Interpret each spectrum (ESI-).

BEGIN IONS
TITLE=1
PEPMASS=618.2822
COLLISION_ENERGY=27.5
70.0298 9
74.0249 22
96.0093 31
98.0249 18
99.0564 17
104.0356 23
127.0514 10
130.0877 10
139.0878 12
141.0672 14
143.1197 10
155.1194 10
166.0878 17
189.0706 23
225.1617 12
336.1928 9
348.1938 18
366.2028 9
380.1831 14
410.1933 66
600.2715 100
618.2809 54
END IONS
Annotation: Ion formula probably C34H40N3O8-.
Peak assignments: 70.0298: C3H4NO-; 74.0249: C2H4NO2-; 96.0093: C4H2NO2-; 98.0249: C4H4NO2-; 99.0564: C4H7N2O-; 104.0356: C3H6NO3-; 127.0514: C5H7N2O2-; 130.0877: C6H12NO2-; 139.0878: C7H11N2O-; 141.0672: C6H9N2O2-; 143.1197: C7H15N2O-; 155.1194: C8H15N2O-; 166.0878: C9H12NO2-; 189.0706: C15H9-; 225.1617: C12H21N2O2-; 336.1928: C17H26N3O4-; 348.1938: C18H26N3O4-; 366.2028: C18H28N3O5-; 380.1831: C18H26N3O6-; 600.2715: C34H38N3O7- loss of H2O; 618.2809: C34H40N3O8- precursor

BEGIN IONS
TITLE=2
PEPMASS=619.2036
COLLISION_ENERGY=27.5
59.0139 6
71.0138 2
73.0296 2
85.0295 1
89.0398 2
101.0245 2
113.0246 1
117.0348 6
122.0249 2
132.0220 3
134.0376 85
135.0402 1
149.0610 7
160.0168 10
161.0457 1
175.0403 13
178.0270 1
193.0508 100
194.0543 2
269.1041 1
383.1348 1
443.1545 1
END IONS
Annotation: Ion C30H35O14-, likely [M-H]- of C30H36O14; structure open. Class: Cinnamic acids and derivatives.
Peak assignments: 59.0139: C2H3O2-; 117.0348: C8H5O-; 134.0376: C8H6O2-•; 149.0610: C9H9O2-; 175.0403: C10H7O3-; 193.0508: C10H9O4-

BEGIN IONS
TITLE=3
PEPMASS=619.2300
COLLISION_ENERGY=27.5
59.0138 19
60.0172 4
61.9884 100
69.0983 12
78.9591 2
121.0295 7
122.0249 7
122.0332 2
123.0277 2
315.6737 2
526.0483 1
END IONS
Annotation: Tentative formulas, best first: C33H35N2O10- 0.43. Low-mass fragments fit 59.0138 C2H3O2-.

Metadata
Species named by the depositors: Scutellaria barbata
MS platform: Q Exactive
Dataset: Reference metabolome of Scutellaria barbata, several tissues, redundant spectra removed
